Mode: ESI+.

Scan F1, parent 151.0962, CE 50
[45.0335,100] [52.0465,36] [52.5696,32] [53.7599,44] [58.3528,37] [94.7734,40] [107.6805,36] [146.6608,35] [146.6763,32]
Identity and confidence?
The ion is C6H15O4+. Much of the strong signal is not assigned to this ion. RT 6.7 min.

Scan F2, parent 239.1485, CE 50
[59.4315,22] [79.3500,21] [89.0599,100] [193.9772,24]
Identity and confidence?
The ion is C10H23O6+. A better scan would help confirm this. RT 6.7 min.
Structure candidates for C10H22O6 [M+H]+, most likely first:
  pentaethylene glycol, OCCOCCOCCOCCOCCO 39%
  none of these 61%

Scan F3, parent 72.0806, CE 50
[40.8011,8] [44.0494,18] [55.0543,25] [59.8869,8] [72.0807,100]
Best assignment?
Losses from the precursor: NH3 to 55.0543, C2H4 to 44.0494. Peaks explained: 55.0543 C4H7+, 44.0494 C2H6N+. Ion C4H10N+, likely [M+H]+ of C4H9N; structure open. RT 6.7 min.
Structure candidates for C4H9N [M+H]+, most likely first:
  Pyrrolidine, C1CCNC1 13%
  none of these 87%

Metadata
Instrument: Thermo Orbitrap Exploris 240
Run type: blank
Data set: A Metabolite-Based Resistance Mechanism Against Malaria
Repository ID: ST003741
